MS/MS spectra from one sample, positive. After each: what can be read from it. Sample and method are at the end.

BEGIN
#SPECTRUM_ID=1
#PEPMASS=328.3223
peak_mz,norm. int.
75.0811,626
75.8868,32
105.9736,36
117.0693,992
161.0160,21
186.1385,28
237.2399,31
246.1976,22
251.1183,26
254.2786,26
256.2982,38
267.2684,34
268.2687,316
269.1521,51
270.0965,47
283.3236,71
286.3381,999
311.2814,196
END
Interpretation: Ion formula probably C20H42NO2+. It comes off at 1830 s.

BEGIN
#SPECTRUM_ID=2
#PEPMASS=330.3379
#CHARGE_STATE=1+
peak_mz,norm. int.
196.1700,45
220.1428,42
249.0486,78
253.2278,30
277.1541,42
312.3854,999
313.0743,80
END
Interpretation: Ion formula probably C20H44NO2+. Some main peaks are unassigned, so the spectrum may be mixed. It comes off at 1831 s.

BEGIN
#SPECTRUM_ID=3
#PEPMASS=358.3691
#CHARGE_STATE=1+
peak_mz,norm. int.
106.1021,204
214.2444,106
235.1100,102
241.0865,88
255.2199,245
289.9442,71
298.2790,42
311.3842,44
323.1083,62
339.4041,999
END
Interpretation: Ion formula probably C22H48NO2+. It comes off at 1832 s.

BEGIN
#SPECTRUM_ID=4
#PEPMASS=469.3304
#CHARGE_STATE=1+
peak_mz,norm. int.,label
327.2220,39,
329.2116,999,C21H29O3+
383.2869,25,
384.2332,30,
386.2040,25,
387.2841,160,
395.4358,22,
409.3177,21,
411.3311,168,
451.2602,73,
452.2330,25,
END
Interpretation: Ion formula probably C28H46NaO4+. This scan alone may not settle the call. Estimated probability 0.75. It comes off at 1833 s.

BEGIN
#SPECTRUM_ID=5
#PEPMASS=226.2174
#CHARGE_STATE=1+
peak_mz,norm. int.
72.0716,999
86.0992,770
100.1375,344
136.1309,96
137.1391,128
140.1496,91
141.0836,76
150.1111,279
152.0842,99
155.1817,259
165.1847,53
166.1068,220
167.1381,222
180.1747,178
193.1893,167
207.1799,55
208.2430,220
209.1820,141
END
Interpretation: Ion formula probably C14H28NO+. This scan alone may not settle the call. Some main peaks are unassigned, so the spectrum may be mixed. It comes off at 1834 s.

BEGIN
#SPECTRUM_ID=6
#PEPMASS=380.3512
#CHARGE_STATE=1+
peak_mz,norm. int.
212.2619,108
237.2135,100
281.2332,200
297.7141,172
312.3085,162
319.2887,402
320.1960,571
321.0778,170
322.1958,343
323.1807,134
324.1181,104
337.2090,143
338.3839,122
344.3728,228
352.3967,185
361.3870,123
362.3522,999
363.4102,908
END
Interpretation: Ion formula probably C22H47NNaO2+. Another ion of the same compound would help confirm this. Some main peaks are unassigned, so the spectrum may be mixed. It comes off at 1835 s.

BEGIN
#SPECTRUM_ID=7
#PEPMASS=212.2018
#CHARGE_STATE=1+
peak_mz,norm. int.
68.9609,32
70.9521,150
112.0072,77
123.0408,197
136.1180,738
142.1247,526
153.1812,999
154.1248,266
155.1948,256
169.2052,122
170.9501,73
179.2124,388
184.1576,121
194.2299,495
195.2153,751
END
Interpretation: Ion formula C13H26NO+; adduct and structure open. This scan alone may not settle the call. Some main peaks are unassigned, so the spectrum may be mixed. It comes off at 1836 s.

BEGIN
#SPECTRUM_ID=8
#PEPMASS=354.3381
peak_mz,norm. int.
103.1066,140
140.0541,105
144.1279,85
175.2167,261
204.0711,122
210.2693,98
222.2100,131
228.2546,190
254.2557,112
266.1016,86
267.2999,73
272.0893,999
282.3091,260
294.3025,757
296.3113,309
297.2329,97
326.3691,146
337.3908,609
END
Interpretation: Ion formula C22H44NO2+; adduct and structure open. This scan alone may not settle the call. Some main peaks are unassigned, so the spectrum may be mixed. It comes off at 1837 s.

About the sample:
Organism or sample type: Homo sapiens
Instrument: LTQ Orbitrap Velos
Strain: HEK293T
Material: cells
Treatment: viral protein NSP9 plasmid
Time: 48 h
Title: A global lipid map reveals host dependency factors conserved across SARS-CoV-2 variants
